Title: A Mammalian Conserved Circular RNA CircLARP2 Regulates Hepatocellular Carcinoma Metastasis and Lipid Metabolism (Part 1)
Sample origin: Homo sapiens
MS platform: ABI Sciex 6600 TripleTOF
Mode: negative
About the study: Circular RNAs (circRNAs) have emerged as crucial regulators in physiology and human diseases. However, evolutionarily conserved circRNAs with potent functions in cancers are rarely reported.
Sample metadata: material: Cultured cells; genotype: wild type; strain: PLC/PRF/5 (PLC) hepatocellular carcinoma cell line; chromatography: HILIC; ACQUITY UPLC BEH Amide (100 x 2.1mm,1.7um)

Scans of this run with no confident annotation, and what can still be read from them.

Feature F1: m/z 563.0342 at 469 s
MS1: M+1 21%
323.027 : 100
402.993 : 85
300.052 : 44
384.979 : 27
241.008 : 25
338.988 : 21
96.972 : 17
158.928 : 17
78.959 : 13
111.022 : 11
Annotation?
Fragments: 300.052 C15H10NO6-, 111.022 C2H8O3P-, 78.959 O3P-. Tentatively O=C1C(O)C(CO)OC(OP(=O)(O)OP(=O)(O)OCC2OC(n3ccc(=O)[nH]c3=O)C(O)C2O)C1O (C15H22N2O17P2, [M-H]-). Class: Pyrimidine nucleotides. Estimated probability 0.70.
Chance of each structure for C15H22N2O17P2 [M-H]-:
O=C1C(O)C(CO)OC(OP(=O)(O)OP(=O)(O)OCC2OC(n3ccc(=O)[nH]c3=O)C(O)C2O)C1O: 70%
other: 30%

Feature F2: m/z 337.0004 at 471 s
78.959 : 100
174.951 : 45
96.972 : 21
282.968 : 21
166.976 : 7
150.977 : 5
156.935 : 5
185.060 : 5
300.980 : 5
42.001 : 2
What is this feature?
Likely inorganic or metal-containing ion. Estimated probability 0.80.

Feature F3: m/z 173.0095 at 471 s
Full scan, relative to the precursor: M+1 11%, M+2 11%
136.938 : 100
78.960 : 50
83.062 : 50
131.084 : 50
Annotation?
Composition C6H5O6-; not identified further. Another ion of the same compound would help confirm this. Much of the strong signal is not assigned to this ion.

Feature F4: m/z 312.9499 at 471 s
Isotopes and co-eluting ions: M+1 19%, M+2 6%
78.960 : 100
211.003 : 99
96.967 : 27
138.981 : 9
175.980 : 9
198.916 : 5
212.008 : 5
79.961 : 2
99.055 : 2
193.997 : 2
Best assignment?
Likely inorganic or metal-containing ion. Estimated probability 0.80.

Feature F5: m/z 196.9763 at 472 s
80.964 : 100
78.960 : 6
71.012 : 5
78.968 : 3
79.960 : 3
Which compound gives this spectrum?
Likely inorganic or metal-containing ion. Estimated probability 0.80.

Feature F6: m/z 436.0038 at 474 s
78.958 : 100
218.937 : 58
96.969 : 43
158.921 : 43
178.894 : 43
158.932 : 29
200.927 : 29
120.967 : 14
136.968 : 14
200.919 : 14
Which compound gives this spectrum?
Likely inorganic or metal-containing ion. Estimated probability 0.65.

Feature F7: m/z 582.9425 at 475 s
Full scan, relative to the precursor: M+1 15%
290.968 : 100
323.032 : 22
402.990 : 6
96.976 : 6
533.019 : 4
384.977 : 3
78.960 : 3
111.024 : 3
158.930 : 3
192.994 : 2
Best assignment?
Likely inorganic or metal-containing ion. Estimated probability 0.80.

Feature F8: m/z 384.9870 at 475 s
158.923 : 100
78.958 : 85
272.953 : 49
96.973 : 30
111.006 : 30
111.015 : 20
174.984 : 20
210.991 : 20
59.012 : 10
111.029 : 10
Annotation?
Peaks explained: 210.991 C7H4N2O4P-, 111.029 C2H7O5-, 78.958 O3P-, 59.012 C2H3O2-. Ion C9H11N2O11P2-, likely [M-H]- of C9H12N2O11P2; structure open.

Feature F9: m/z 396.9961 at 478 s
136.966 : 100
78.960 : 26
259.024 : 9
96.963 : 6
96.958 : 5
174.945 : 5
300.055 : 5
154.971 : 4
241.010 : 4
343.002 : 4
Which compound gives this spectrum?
Likely inorganic or metal-containing ion. Estimated probability 0.65.

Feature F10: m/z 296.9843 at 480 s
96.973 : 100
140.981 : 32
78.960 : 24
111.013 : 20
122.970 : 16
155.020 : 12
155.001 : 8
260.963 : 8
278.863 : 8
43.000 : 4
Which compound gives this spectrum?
Likely inorganic or metal-containing ion. Estimated probability 0.80.

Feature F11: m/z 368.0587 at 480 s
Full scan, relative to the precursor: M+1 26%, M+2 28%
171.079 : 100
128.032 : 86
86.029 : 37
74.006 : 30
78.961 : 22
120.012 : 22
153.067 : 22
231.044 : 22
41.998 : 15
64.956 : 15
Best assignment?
Fragment formulas: 171.079 C7H11N2O3-, 153.067 C7H9N2O2-, 120.012 C3H6NO2S-, 74.006 C2H4NS-. Tentatively NC(CCC(=O)NC(CSSCC(N)C(=O)O)C(=O)O)C(=O)O (C11H19N3O7S2, [M-H]-). Class: Carboxylic acids and derivatives. Estimated probability 0.62.
Chance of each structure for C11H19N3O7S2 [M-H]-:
NC(CCC(=O)NC(CSSCC(N)C(=O)O)C(=O)O)C(=O)O: 62%
gamma-glutamylcystine, NC(CCC(=O)C(SSCC(N)C(=O)O)C(N)C(=O)O)C(=O)O: 5%
other: 33%

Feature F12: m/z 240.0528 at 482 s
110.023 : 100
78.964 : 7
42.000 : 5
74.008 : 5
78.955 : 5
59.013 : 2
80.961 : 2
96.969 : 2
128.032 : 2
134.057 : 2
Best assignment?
Ion formula probably C10H10NO6-. A better scan would help confirm this. Estimated probability 0.72.

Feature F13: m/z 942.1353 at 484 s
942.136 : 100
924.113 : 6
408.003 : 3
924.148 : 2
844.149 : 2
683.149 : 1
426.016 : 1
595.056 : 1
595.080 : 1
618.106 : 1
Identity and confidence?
Ion C27H43N7O22P3S-, likely [M-H]- of C27H44N7O22P3S; structure open. A better scan would help confirm this. Estimated probability 0.76.
Chance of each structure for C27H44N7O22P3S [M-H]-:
CC(C)(COP(=O)(O)OP(=O)(O)OCC1OC(n2cnc3c(N)ncnc32)C(O)C1OP(=O)(O)O)C(O)C(=O)NCCC(=O)NCCSC(=O)C1OC(O)C(O)C(O)C1O: 8%
CC(C)(COP(=O)(O)OP(=O)(O)OCC1OC(n2cnc3c(N)ncnc32)C(O)C1OP(=O)(O)O)C(O)C(=O)NCCC(=O)NCCSC(=O)C(CCC(=O)O)C(O)(O)O: 6%
other: 86%

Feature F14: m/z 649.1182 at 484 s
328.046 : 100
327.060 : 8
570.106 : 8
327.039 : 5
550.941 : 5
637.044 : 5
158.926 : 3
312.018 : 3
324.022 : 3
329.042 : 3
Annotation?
Ion formula probably C20H27N8O13P2-. Estimated probability 0.54.
Chance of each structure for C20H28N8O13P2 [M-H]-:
Cc1cn(C2CC(O)C(COP(=O)(O)OC3CC(n4cnc5c(=O)[nH]c(N)nc54)OC3COP(=O)(O)O)O2)c(=O)nc1N: 12%
Cc1cn(C2CC(OP(=O)(O)OCC3OC(n4cnc5c(=O)[nH]c(N)nc54)CC3O)C(COP(=O)(O)O)O2)c(=O)nc1N: 4%
other: 84%

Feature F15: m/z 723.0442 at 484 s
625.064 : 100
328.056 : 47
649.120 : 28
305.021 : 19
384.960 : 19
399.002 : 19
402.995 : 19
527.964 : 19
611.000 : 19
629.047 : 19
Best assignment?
Neutral losses: H3PO4 to 625.064. Ranked ion formulas (unconfirmed): C25H24O23P- (score 0.20, explains 87%). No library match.

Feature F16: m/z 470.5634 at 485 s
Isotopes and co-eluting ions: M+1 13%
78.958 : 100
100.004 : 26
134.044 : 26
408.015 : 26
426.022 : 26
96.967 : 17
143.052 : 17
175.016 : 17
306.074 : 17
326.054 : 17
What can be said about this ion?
By mass alone: 100.004 C3H2NO3-. No confident formula. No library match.

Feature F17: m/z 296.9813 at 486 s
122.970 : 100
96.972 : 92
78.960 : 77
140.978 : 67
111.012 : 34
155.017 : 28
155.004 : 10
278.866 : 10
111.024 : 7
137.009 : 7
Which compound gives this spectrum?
Likely inorganic or metal-containing ion. Estimated probability 0.80.

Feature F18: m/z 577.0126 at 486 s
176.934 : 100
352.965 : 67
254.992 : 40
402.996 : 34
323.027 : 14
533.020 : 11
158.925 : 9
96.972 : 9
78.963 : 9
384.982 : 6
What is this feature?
Neutral losses: CO2 to 533.020. Ion C15H19N2O18P2-, likely [M-H]- of C15H20N2O18P2; structure open. Estimated probability 0.89.
Chance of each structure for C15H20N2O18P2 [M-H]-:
O=CC(COP(=O)(O)OP(=O)(O)OC1OC(C(=O)O)C(O)C(O)C1O)OC(C=O)n1ccc(=O)[nH]c1=O: 13%
O=C(O)C1OC(OP(=O)(O)OP(=O)(O)OCC2OC(n3ccc(=O)[nH]c3=O)C(O)C2O)C(O)C(O)C1=O (in silico): 13%
other: 74%

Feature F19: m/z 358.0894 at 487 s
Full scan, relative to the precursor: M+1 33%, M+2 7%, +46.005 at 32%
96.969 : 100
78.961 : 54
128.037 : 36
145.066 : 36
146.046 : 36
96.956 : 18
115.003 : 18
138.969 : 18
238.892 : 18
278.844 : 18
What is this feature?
Composition C13H16N3O9-; not identified further. Another ion of the same compound would help confirm this. Much of the strong signal is not assigned to this ion.

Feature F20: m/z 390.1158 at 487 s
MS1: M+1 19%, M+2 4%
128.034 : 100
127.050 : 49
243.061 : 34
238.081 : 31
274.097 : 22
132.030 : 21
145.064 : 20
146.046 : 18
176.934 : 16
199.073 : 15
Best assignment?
Main product ions: 128.034 C5H6NO3-, 127.050 C5H7N2O2-. Ion C14H20N3O10-, likely [M-H]- of C14H21N3O10; structure open. Estimated probability 0.90.
Chance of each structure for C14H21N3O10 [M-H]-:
Glu-Glu-Asp, NC(CCC(=O)O)C(=O)NC(CCC(=O)O)C(=O)NC(CC(=O)O)C(=O)O: 20%
other: 80%

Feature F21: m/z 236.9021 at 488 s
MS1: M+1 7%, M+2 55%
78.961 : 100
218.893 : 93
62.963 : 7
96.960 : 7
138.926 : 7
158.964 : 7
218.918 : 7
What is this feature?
Likely inorganic or metal-containing ion. Estimated probability 0.80.

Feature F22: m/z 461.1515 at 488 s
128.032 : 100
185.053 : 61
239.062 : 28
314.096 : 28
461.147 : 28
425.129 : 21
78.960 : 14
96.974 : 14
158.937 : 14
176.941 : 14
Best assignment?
Neutral losses: 2 H2O to 425.129. No confident formula. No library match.

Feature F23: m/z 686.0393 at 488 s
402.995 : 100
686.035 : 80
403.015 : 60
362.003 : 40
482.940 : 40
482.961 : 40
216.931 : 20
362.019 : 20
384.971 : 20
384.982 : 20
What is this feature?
Neutral losses: C8H13NO5 to 482.961. Likely CC(=O)NC1C(OP(=O)(O)OP(=O)(O)OCC2OC(n3ccc(=O)[nH]c3=O)C(O)C2O)OC(CO)C(O)C1OP(=O)(O)O (C17H28N3O20P3, [M-H]-). Estimated probability 0.70.
Chance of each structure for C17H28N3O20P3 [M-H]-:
CC(=O)NC1C(OP(=O)(O)OP(=O)(O)OCC2OC(n3ccc(=O)[nH]c3=O)C(O)C2O)OC(CO)C(O)C1OP(=O)(O)O: 70%
other: 30%

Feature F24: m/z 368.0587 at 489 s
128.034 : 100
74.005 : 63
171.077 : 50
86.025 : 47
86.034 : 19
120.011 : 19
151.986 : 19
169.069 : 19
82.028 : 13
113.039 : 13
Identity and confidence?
Tentatively NC(CCC(=O)NC(CSSCC(N)C(=O)O)C(=O)O)C(=O)O (C11H19N3O7S2, [M-H]-). Class: Carboxylic acids and derivatives. Estimated probability 0.61.
Chance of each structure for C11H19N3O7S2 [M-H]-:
NC(CCC(=O)NC(CSSCC(N)C(=O)O)C(=O)O)C(=O)O: 61%
gamma-glutamylcystine, NC(CCC(=O)C(SSCC(N)C(=O)O)C(N)C(=O)O)C(=O)O: 5%
other: 34%

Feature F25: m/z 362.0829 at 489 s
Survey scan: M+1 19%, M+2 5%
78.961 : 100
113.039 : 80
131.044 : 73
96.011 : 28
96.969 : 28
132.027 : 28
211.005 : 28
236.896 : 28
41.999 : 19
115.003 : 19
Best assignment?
Composition C12H16N3O10-; not identified further. A better scan would help confirm this.

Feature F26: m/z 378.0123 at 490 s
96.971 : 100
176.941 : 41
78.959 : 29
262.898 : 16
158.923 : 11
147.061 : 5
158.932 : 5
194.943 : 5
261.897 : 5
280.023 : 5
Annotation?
Likely inorganic or metal-containing ion. Estimated probability 0.80.

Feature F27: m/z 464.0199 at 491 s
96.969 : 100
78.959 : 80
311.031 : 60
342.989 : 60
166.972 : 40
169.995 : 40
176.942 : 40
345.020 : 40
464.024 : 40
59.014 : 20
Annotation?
By mass alone: 59.014 C2H3O2-. No confident formula. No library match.

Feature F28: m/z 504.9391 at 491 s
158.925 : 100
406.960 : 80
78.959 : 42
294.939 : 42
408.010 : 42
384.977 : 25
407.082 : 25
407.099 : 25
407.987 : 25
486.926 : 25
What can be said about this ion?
Neutral losses: H2O to 486.926, H3PO4 to 406.960. No confident formula. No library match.

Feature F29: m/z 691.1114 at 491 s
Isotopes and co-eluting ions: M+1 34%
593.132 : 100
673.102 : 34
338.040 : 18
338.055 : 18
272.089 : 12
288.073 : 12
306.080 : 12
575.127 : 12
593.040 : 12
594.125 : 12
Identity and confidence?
Neutral losses: H2O to 673.102, H3PO4 to 593.132. No confident formula. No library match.

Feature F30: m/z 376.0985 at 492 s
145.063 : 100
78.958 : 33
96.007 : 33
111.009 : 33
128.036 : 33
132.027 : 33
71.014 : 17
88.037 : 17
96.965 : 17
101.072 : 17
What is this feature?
Ion C13H18N3O10-, likely [M-H]- of C13H19N3O10; structure open. Class: Carboxylic acids and derivatives. A better scan would help confirm this. Estimated probability 0.91.
Chance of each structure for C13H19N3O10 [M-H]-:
Glu-Asp-Asp, NC(CCC(=O)O)C(=O)NC(CC(=O)O)C(=O)NC(CC(=O)O)C(=O)O: 17%
NC(CCC(=O)NC(CC(=O)O)C(=O)NC(CC(=O)O)C(=O)O)C(=O)O (in silico): 14%
other: 69%
